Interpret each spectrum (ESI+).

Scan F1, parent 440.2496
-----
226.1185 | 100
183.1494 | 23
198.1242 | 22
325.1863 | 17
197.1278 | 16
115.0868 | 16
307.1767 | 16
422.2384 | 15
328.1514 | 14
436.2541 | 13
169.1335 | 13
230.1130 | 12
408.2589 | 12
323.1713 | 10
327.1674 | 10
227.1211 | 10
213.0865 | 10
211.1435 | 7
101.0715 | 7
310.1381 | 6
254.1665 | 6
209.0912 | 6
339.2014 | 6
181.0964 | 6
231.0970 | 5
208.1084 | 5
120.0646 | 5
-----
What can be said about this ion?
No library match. Candidate ion formulas, none certain: C20H34N5O6+ (score 0.39, explains 88%). Precursor loses H2O to 422.2384. Low-mass fragments fit 115.0868 C5H11N2O+, 101.0715 C4H9N2O+. Observed at 2.9 min.

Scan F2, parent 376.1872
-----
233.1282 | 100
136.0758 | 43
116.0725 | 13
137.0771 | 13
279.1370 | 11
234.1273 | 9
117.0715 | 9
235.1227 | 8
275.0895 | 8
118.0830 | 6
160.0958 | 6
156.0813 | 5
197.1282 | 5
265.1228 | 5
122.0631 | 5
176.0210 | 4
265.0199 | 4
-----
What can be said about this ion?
Tentatively Pro-Tyr-Pro, O=C(NC(Cc1ccc(O)cc1)C(=O)N1CCCC1C(=O)O)C1CCCN1 or a related isomer (C19H25N3O5, [M+H]+). Observed at 1.2 min.
Assigned peaks: 136.0758: C8H10NO+; 156.0813: C11H10N+; 197.1282: C10H17N2O2+; 233.1282: C13H17N2O2+; 234.1273: C17H16N+; 235.1227: C16H15N2+; 265.1228: C18H17O2+; 279.1370: C17H17N3O+•
Chance of each structure for C19H25N3O5 [M+H]+: Pro-Tyr-Pro, O=C(NC(Cc1ccc(O)cc1)C(=O)N1CCCC1C(=O)O)C1CCCN1 35%; Tyr-Pro-Pro, NC(Cc1ccc(O)cc1)C(=O)N1CCCC1C(=O)N1CCCC1C(=O)O 15%; other 50%

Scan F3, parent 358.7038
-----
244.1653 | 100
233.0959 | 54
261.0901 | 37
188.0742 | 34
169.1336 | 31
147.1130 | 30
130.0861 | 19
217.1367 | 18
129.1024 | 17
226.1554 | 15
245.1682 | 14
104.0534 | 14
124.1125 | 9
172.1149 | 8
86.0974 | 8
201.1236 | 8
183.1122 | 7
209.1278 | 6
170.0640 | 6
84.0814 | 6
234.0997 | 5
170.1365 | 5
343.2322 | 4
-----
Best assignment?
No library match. Formula: undetermined. Low-mass fragments fit 147.1130 C6H15N2O2+, 129.1024 C6H13N2O+, 124.1125 C8H14N+, 84.0814 C5H10N+. Observed at 2.7 min.

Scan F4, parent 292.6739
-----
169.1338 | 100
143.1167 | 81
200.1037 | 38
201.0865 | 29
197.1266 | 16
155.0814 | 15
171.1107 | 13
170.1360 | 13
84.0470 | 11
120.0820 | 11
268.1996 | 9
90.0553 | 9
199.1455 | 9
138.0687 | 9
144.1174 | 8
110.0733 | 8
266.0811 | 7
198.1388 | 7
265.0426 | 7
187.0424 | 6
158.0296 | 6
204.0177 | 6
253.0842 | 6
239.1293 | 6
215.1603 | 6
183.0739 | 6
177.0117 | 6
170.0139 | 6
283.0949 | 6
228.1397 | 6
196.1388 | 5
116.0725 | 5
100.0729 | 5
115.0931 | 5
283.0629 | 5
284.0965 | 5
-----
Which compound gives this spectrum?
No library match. Formula: undetermined. Low-mass fragments fit 90.0553 C3H8NO2+. Observed at 2.5 min.

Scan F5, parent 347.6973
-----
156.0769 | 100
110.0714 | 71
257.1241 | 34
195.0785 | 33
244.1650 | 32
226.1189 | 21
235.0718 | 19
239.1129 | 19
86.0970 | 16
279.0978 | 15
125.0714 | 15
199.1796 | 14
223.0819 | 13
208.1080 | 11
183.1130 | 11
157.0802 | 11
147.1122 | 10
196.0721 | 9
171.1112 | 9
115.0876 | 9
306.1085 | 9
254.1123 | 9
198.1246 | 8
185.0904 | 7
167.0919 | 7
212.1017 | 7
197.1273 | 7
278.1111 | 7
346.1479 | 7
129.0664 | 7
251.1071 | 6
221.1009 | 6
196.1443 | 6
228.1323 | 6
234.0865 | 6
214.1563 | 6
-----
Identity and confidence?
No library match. Formula: undetermined. Low-mass fragments fit 147.1122 C6H15N2O2+, 125.0714 C6H9N2O+, 86.0970 C5H12N+. Commonly read as 86.0970 (leucine or isoleucine immonium), though other structures fit. Observed at 2.3 min.

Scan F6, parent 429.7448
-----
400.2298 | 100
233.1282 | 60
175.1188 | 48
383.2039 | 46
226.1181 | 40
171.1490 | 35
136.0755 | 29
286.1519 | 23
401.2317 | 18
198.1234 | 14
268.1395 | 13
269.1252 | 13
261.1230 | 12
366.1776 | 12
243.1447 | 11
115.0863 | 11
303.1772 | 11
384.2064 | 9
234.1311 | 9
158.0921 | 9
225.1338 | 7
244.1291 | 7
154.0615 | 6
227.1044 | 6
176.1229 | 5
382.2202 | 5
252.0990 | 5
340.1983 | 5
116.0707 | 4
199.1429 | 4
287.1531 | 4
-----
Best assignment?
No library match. Formula: undetermined. Low-mass fragments fit 158.0921 C6H12N3O2+, 115.0863 C5H11N2O+. Observed at 2.6 min.

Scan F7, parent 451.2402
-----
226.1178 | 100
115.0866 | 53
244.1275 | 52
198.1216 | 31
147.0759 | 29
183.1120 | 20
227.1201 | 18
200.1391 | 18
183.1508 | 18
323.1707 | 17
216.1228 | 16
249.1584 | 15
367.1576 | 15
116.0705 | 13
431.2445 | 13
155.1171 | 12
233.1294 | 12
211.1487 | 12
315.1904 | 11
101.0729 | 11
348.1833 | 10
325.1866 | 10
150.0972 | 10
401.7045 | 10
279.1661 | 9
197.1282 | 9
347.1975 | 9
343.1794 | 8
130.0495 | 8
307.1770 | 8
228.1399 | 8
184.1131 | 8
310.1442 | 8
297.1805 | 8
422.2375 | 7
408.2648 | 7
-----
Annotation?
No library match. Formula: undetermined. Low-mass fragments fit 147.0759 C5H11N2O3+, 130.0495 C5H8NO3+, 116.0705 C5H10NO2+, 115.0866 C5H11N2O+. Observed at 3.0 min.

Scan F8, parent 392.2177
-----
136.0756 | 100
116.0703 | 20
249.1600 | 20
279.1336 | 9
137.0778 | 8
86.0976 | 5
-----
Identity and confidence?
Tentatively Ile-Tyr-Pro, CCC(C)C(N)C(=O)NC(Cc1ccc(O)cc1)C(=O)N1CCCC1C(=O)O or a related isomer (C20H29N3O5, [M+H]+). Observed at 2.5 min.
Assigned peaks: 116.0703: C5H10NO2+; 136.0756: C8H10NO+; 249.1600: C14H21N2O2+; 279.1336: C14H19N2O4+
Chance of each structure for C20H29N3O5 [M+H]+: Leu-Tyr-Pro, CC(C)CC(N)C(=O)NC(Cc1ccc(O)cc1)C(=O)N1CCCC1C(=O)O 6%; Ile-Tyr-Pro, CCC(C)C(N)C(=O)NC(Cc1ccc(O)cc1)C(=O)N1CCCC1C(=O)O 4%; other 90%

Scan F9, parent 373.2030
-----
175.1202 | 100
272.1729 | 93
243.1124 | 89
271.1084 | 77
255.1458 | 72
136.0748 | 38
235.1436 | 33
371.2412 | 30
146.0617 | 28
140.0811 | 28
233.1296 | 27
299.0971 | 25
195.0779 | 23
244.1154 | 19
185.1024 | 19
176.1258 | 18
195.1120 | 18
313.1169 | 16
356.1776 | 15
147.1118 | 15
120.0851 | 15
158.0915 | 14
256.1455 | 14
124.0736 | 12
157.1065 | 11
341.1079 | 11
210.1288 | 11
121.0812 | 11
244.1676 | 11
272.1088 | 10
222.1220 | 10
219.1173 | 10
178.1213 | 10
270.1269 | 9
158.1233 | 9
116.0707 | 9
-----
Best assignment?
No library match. Formula: undetermined. Precursor loses NH3 to 356.1776. Low-mass fragments fit 140.0811 C6H10N3O+, 116.0707 C5H10NO2+. Observed at 2.4 min.

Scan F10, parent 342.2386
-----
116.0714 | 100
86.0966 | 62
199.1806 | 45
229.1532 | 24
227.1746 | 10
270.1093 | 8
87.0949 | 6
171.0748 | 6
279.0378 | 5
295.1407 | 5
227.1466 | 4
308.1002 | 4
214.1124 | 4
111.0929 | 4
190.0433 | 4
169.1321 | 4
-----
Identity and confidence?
Likely formula C17H31N3O4 ([M+H]+, ion C17H32N3O4+). This scan alone may not settle the call. Observed at 2.8 min.
Assigned peaks: 86.0966: C5H12N+; 116.0714: C5H10NO2+; 199.1806: C11H23N2O+; 227.1746: C12H23N2O2+
Chance of each structure for C17H31N3O4 [M+H]+: Ile-Leu-Pro, CCC(C)C(N)C(=O)NC(CC(C)C)C(=O)N1CCCC1C(=O)O 19%; Ile-Ile-Pro, CCC(C)C(N)C(=O)NC(C(=O)N1CCCC1C(=O)O)C(C)CC 17%; Leu-Ile-Pro, CCC(C)C(NC(=O)C(N)CC(C)C)C(=O)N1CCCC1C(=O)O 13%; Leu-Leu-Pro, CC(C)CC(N)C(=O)NC(CC(C)C)C(=O)N1CCCC1C(=O)O 9%; other 42%

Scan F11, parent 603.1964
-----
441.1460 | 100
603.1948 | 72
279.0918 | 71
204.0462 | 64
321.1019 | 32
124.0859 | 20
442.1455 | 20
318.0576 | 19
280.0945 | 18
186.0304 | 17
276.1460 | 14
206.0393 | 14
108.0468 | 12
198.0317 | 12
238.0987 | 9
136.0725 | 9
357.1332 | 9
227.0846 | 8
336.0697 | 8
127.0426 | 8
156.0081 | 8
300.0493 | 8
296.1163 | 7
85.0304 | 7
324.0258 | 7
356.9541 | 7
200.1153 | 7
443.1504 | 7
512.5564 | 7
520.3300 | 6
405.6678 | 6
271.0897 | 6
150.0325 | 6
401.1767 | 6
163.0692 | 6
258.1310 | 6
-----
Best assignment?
Tentatively Cc1cc(C)nc(NS(=O)(=O)c2ccc(NC3OC(CO)C(OC4OC(CO)C(O)C(O)C4O)C(O)C3O)cc2)n1 or a related isomer (C24H34N4O12S, [M+H]+). Observed at 0.9 min.
Assigned peaks: 136.0725: C3H10N3O3+; 150.0325: C3H8N3O2S+; 206.0393: C9H8N3OS+; 276.1460: C15H20N2O3+•; 296.1163: C11H22NO6S+; 603.1948: precursor
Chance of each structure for C24H34N4O12S [M+H]+: Cc1cc(C)nc(NS(=O)(=O)c2ccc(NC3OC(CO)C(OC4OC(CO)C(O)C(O)C4O)C(O)C3O)cc2)n1 56%; other 44%

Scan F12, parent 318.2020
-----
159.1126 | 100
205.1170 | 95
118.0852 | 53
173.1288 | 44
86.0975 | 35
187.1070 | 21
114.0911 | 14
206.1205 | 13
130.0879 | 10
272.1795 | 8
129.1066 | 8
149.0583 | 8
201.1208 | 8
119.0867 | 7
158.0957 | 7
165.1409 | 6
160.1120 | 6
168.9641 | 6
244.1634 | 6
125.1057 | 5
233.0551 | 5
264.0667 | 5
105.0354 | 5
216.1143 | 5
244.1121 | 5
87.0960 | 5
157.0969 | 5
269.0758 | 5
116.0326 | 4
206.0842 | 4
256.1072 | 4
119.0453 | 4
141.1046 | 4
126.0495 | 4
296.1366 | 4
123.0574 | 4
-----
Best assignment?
Likely formula C14H27N3O5 ([M+H]+, ion C14H28N3O5+). Observed at 2.5 min.
Assigned peaks: 86.0975: C5H12N+; 114.0911: C6H12NO+; 119.0453: C3H7N2O3+; 157.0969: C7H13N2O2+; 158.0957: C11H12N+; 159.1126: C7H15N2O2+; 160.1120: C11H14N+; 173.1288: C8H17N2O2+; 187.1070: C8H15N2O3+; 216.1143: C12H14N3O+
Chance of each structure for C14H27N3O5 [M+H]+: Leu-Ser-Val, CC(C)CC(N)C(=O)NC(CO)C(=O)NC(C(=O)O)C(C)C 14%; Ile-Ser-Val, CCC(C)C(N)C(=O)NC(CO)C(=O)NC(C(=O)O)C(C)C 13%; Ser-Leu-Val, CC(C)CC(NC(=O)C(N)CO)C(=O)NC(C(=O)O)C(C)C 5%; other 68%

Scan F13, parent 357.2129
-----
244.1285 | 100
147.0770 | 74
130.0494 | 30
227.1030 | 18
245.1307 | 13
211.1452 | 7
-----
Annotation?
Tentatively Ile-Pro-Gln, CCC(C)C(N)C(=O)N1CCCC1C(=O)NC(CCC(N)=O)C(=O)O or a related isomer (C16H28N4O5, [M+H]+). Observed at 0.6 min.
Assigned peaks: 130.0494: C5H8NO3+; 147.0770: C5H11N2O3+; 211.1452: C11H19N2O2+; 227.1030: C10H15N2O4+; 244.1285: C10H18N3O4+
Chance of each structure for C16H28N4O5 [M+H]+: Ile-Pro-Gln, CCC(C)C(N)C(=O)N1CCCC1C(=O)NC(CCC(N)=O)C(=O)O 38%; Leu-Pro-Gln, CC(C)CC(N)C(=O)N1CCCC1C(=O)NC(CCC(N)=O)C(=O)O 20%; other 42%

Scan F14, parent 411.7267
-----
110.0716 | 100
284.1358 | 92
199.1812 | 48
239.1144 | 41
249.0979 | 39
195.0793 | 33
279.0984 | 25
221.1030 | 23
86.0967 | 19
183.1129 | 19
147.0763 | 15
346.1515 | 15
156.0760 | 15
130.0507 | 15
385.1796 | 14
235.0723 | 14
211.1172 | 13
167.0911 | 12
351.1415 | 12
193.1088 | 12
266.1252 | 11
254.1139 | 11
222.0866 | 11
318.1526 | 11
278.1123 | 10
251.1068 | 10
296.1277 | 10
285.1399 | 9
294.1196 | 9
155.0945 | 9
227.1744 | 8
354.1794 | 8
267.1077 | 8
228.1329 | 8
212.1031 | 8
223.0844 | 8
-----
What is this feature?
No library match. Formula: undetermined. Low-mass fragments fit 156.0760 C6H10N3O2+, 147.0763 C5H11N2O3+, 130.0507 C5H8NO3+, 86.0967 C5H12N+. Commonly read as 86.0967 (leucine or isoleucine immonium), though other structures fit. Observed at 2.5 min.

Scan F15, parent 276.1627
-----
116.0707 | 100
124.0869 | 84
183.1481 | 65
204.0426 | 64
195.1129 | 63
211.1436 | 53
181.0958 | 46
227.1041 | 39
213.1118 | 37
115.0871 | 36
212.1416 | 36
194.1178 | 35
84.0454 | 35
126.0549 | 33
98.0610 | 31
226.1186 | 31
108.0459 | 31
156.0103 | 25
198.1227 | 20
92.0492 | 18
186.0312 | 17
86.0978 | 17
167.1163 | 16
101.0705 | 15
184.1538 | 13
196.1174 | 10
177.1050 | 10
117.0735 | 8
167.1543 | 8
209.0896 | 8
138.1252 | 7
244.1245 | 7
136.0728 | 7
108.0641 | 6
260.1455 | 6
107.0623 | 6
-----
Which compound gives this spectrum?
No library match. Formula: undetermined. Low-mass fragments fit 116.0707 C5H10NO2+. Observed at 2.6 min.

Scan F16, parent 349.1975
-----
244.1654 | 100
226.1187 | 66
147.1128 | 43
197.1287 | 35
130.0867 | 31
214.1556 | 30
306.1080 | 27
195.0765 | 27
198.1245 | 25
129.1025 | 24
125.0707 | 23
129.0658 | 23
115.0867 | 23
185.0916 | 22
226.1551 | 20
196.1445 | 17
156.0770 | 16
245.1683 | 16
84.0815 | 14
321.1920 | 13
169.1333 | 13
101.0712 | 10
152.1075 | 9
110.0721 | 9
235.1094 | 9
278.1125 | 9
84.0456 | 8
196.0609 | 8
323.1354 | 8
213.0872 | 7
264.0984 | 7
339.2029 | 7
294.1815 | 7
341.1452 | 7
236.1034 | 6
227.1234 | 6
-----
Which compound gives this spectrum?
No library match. Formula: undetermined. Precursor loses C6H12O6 to 169.1333. Low-mass fragments fit 152.1075 C9H14NO+, 147.1128 C6H15N2O2+, 130.0867 C6H12NO2+, 129.1025 C6H13N2O+, 129.0658 C5H9N2O2+, 115.0867 C5H11N2O+, 101.0712 C4H9N2O+, 84.0815 C5H10N+. Observed at 2.4 min.

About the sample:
Organism or sample type: Homo sapiens
Mass spectrometer: maXis
Material: breast milk
Method: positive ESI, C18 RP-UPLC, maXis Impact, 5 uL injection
Clinical group: healthy
Extract: methanol-water (4:1)
MassIVE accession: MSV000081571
